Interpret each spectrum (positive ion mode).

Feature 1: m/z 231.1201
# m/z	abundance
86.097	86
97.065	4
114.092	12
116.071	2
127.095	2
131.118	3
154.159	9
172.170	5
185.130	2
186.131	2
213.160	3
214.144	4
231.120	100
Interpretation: Low-mass fragments fit 114.092 C6H12NO+. tR 131 s.

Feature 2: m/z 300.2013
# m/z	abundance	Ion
86.097	8
87.045	100	C4H7O2+
89.060	36	C4H9O2+
116.071	4
131.070	24	C6H11O3+
133.086	22	C6H13O3+
177.112	5
179.118	4
183.113	4
183.149	3
187.108	16
219.123	36	C10H19O5+ (C2H11NO2 lost)
237.134	11	C10H21O6+ (C2H9NO lost)
239.150	3
282.095	3
282.133	3
283.138	8
283.174	10
Interpretation: [M+NH4]+ of C12H26O7, probably Hexaethylene glycol, OCCOCCOCCOCCOCCOCCO. Likely class: Organooxygen compounds. tR 133 s.
Structure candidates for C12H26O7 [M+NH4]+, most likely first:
Hexaethylene glycol, OCCOCCOCCOCCOCCOCCO (78%)
not listed (22%)

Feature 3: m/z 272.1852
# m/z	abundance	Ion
81.070	13	C6H9+
85.065	41	C5H9O+
87.045	62	C4H7O2+
99.044	22	C5H7O2+
111.081	11	C7H11O+
119.086	53	C9H11+
127.076	15	C7H11O2+
133.101	15	C10H13+
137.096	47	C9H13O+
151.112	9	C10H15O+
161.133	15	C12H17+
207.138	28	C13H19O2+ (CH7NO2 lost)
209.165	16
219.123	11
225.148	15	C13H21O3+ (CH5NO lost)
227.175	100
254.175	13	C14H24NO3+ (H2O lost)
272.186	24	C14H26NO4+ precursor
Interpretation: Ion formula probably C14H26NO4+. tR 141 s.

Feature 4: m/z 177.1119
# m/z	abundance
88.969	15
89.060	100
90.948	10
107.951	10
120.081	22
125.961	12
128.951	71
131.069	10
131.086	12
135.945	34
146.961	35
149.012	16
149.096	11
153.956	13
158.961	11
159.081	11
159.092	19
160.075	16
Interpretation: The ion at 89.060 would be the monomer if this is a proton-bound dimer. Low-mass fragments fit 120.081 C8H10N+, 89.060 C4H9O2+. tR 140 s.

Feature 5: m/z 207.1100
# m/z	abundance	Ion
87.045	4	C4H7O2+
93.070	2	C7H9+
94.065	2	C6H8N+
101.060	20	C5H9O2+
119.086	4	C9H11+ (H5N2NaO2 lost)
120.081	2	C8H10N+ (CH6NNaO2 lost)
121.101	2	C9H13+ (H3N2NaO2 lost)
147.080	2
147.117	2
148.075	2	C9H10NO+ (H6NNaO lost)
161.096	2
162.092	2
166.120	2
179.118	2
189.104	4
189.128	2
190.086	4
207.111	100	C9H16N2NaO2+ precursor
Interpretation: Ion C9H16N2NaO2+, likely [M+Na]+ of C9H16N2O2; structure open. This ion alone may not settle the call. tR 131 s.

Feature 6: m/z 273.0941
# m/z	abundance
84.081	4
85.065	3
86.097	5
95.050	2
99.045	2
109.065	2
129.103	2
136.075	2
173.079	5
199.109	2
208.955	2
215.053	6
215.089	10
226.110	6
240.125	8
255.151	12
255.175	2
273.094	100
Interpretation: Low-mass fragments fit 109.065 C7H9O+, 99.045 C5H7O2+, 95.050 C6H7O+, 85.065 C5H9O+. tR 163 s.

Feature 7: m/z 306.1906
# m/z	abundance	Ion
84.081	2
86.061	10
86.097	3
129.103	3
136.076	6
146.081	100
187.097	3
246.170	30	C12H24NO4+ (C2H4O2 lost)
260.147	4
288.130	3
Interpretation: Ion formula probably C14H28NO6+. This spectrum alone may not be enough to confirm it. tR 150 s.

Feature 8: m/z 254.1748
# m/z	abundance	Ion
87.045	39	C4H7O2+
89.060	4
103.039	4	C4H7O3+
119.086	6	C9H11+
120.081	9	C8H10N+
121.084	12
124.076	5	C7H10NO+
131.070	5	C6H11O3+
152.071	4	C8H10NO2+
166.086	7	C9H12NO2+ (C5H12O lost)
167.090	14
208.116	4
209.129	4
219.123	5
236.126	6
236.165	5	C14H22NO2+ (H2O lost)
237.124	8
254.175	100	C14H24NO3+ precursor
Interpretation: Ion formula probably C14H24NO3+. tR 139 s.

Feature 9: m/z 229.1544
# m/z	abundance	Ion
84.045	3
86.097	51	C5H12N+
116.071	100	C5H10NO2+
183.113	4	C9H15N2O2+ (C2H6O lost)
229.154	13	C11H21N2O3+ precursor
Interpretation: Tentatively H-Ile-Pro-OH, CCC(C)C(N)C(=O)N1CCCC1C(=O)O or a related isomer (C11H20N2O3, [M+H]+). Likely class: Carboxylic acids and derivatives. tR 153 s.
Structure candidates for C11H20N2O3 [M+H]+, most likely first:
H-Ile-Pro-OH, CCC(C)C(N)C(=O)N1CCCC1C(=O)O (18%)
Leucylproline, CC(C)CC(N)C(=O)N1CCCC1C(=O)O (14%)
not listed (68%)

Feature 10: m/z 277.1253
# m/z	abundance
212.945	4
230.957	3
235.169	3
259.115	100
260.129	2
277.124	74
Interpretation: Mass differences fit H2O to 259.115. Candidate ion formulas, none certain: C16H21O2S+ (60% of fragment height). The first would be C16H20O2S as [M+H]+. tR 116 s.

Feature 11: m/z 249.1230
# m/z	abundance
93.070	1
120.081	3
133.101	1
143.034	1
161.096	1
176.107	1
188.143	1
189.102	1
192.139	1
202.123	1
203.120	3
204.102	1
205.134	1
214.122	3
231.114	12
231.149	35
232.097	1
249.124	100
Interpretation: Composition C13H17N2O3+; not identified further. tR 148 s.

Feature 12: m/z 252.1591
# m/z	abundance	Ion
81.034	1	C5H5O+
86.097	1	C5H12N+
91.055	2	C7H7+
113.060	2	C6H9O2+
153.054	1	C8H9O3+ (C6H13N lost)
164.143	4	C11H18N+ (C3H4O3 lost)
178.087	3	C10H12NO2+ (C4H10O lost)
192.101	3
206.118	1	C12H16NO2+ (C2H6O lost)
206.155	1	C13H20NO+ (CH2O2 lost)
207.112	2
210.951	2
216.140	1	C14H18NO+ (2 H2O lost)
228.961	1
234.111	3
234.149	3	C14H20NO2+ (H2O lost)
235.108	3
252.160	100	C14H22NO3+ precursor
Interpretation: Ion formula probably C14H22NO3+. tR 117 s.

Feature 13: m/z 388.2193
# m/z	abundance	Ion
83.061	38	C4H7N2+
84.045	96	C4H6NO+
86.097	47	C5H12N+
128.082	55	C5H10N3O+
129.066	97	C5H9N2O2+
132.102	40	C6H14NO2+
146.093	17	C5H12N3O2+
195.076	15	C7H9N5O2+•
197.128	25	C10H17N2O2+
211.119	41	C9H15N4O2+
212.103	30	C9H14N3O3+
239.114	48	C10H15N4O3+
240.098	100	C10H14N3O4+
242.150	15	C11H20N3O3+
243.134	25	C11H19N2O4+
257.125	22	C10H17N4O4+
353.182	17	C16H25N4O5+ (H2O + NH3 lost)
370.209	84	C16H28N5O5+ (H2O lost)
Interpretation: Tentatively Gln-Gln-Ile, CCC(C)C(NC(=O)C(CCC(N)=O)NC(=O)C(N)CCC(N)=O)C(=O)O or a related isomer (C16H29N5O6, [M+H]+). tR 130 s.
Structure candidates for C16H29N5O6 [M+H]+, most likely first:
Gln-Gln-Leu, CC(C)CC(NC(=O)C(CCC(N)=O)NC(=O)C(N)CCC(N)=O)C(=O)O (28%)
Gln-Gln-Ile, CCC(C)C(NC(=O)C(CCC(N)=O)NC(=O)C(N)CCC(N)=O)C(=O)O (15%)
not listed (57%)

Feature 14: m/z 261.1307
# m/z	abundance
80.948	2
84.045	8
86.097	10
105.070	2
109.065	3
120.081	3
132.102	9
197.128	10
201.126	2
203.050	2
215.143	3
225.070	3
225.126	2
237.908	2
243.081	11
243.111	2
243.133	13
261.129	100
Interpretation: Low-mass fragments fit 132.102 C6H14NO2+, 120.081 C8H10N+, 109.065 C7H9O+, 105.070 C8H9+, 86.097 C5H12N+, 84.045 C4H6NO+. tR 113 s.

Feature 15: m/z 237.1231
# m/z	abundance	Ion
86.097	3
87.045	17	C4H7O2+
120.081	95	C8H10N+
121.076	5	C7H9N2+
122.079	2
149.060	3
166.086	100	C9H12NO2+ (C3H5NO lost)
176.107	3
177.091	3
178.086	3
191.118	10	C11H15N2O+ (CH2O2 lost)
192.101	4	C11H14NO2+ (CH3NO lost)
193.133	2
194.096	4
219.114	15	C12H15N2O2+ (H2O lost)
219.152	3
220.095	5
237.123	56	C12H17N2O3+ precursor
Interpretation: Tentatively Ala-phe, CC(N)C(=O)NC(Cc1ccccc1)C(=O)O or a related isomer (C12H16N2O3, [M+H]+). tR 147 s.

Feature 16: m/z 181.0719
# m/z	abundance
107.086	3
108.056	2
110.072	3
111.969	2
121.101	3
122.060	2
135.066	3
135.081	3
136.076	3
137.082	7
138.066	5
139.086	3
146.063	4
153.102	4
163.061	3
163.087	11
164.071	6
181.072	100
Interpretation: Ion C7H9N4O2+, likely [M+H]+ of C7H8N4O2; structure open. tR 125 s.

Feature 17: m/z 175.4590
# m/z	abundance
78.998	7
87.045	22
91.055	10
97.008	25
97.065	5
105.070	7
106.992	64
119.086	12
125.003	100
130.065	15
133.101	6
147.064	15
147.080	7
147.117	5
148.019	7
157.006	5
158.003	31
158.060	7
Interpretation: Unassigned. tR 171 s.

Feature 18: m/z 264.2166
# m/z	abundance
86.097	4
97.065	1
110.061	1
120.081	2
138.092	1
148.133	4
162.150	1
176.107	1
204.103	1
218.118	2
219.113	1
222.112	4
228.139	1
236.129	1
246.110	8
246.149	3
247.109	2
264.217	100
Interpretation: Low-mass fragments fit 148.133 C7H18NO2+, 86.097 C5H12N+. tR 115 s.

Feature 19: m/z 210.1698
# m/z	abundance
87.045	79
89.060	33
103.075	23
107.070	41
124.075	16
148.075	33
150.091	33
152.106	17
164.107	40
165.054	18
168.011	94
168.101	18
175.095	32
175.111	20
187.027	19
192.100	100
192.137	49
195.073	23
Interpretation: Composition C9H24NO4+; not identified further. A better scan would help confirm this. tR 121 s.

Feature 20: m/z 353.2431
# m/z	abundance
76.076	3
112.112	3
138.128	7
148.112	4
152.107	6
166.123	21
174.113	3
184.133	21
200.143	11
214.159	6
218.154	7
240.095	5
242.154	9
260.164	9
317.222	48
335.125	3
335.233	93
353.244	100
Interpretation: Ion C19H33N2O4+, likely [M+H]+ of C19H32N2O4; structure open. tR 136 s.

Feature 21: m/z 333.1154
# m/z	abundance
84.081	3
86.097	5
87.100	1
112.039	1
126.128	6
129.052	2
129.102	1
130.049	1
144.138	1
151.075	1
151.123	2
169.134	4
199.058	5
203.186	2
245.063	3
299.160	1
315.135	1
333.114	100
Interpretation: Low-mass fragments fit 169.134 C9H17N2O+, 129.102 C6H13N2O+, 126.128 C8H16N+, 112.039 C5H6NO2+, 86.097 C5H12N+, 84.081 C5H10N+. tR 134 s.

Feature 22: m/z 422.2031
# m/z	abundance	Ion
83.061	40	C4H7N2+
84.045	100	C4H6NO+
101.071	21	C4H9N2O+
120.081	67	C8H10N+
128.082	63	C5H10N3O+
129.066	95	C5H9N2O2+
146.092	20	C5H12N3O2+
166.086	77	C9H12NO2+
195.076	15	C9H11N2O3+
211.119	39
212.103	29	C9H14N3O3+
231.113	18	C13H15N2O2+
239.114	44	C10H15N4O3+
240.098	71	C10H14N3O4+
257.124	18	C10H17N4O4+
277.118	23
404.192	53
422.209	22	C19H28N5O6+ precursor
Interpretation: [M+H]+ of C19H27N5O6; probably Gln-Gln-Phe, NC(=O)CCC(N)C(=O)NC(CCC(N)=O)C(=O)NC(Cc1ccccc1)C(=O)O or a near isomer. tR 157 s.
Structure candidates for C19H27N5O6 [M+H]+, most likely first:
Gln-Gln-Phe, NC(=O)CCC(N)C(=O)NC(CCC(N)=O)C(=O)NC(Cc1ccccc1)C(=O)O (72%)
not listed (28%)

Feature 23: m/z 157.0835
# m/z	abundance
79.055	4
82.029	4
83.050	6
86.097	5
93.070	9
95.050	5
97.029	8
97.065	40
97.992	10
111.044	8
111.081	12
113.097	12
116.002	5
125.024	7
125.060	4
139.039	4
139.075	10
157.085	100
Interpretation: Low-mass fragments fit 111.044 C6H7O2+, 97.029 C5H5O2+, 82.029 C4H4NO+. tR 132 s.

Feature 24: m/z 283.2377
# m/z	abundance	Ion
81.070	8	C6H9+
84.081	40	C5H10N+
85.065	8	C5H9O+
89.060	71
98.097	7	C6H12N+
109.065	10	C7H9O+
127.075	36	C7H11O2+
133.086	32
140.143	7	C9H18N+
144.102	32	C7H14NO2+
194.117	9
196.133	11	C11H18NO2+ (C5H13N lost)
198.149	19	C11H20NO2+ (C5H11N lost)
212.164	71	C12H22NO2+ (C4H9N lost)
265.121	12
266.102	8
266.211	16
283.238	100	C16H31N2O2+ precursor
Interpretation: Ion formula probably C16H31N2O2+. tR 164 s.

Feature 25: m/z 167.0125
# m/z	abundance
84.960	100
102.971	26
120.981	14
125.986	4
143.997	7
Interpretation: Likely inorganic or metal-containing ion. tR 169 s.

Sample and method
Source given for the study: environmental samples
Mass spectrometer: Q Exactive
Preparation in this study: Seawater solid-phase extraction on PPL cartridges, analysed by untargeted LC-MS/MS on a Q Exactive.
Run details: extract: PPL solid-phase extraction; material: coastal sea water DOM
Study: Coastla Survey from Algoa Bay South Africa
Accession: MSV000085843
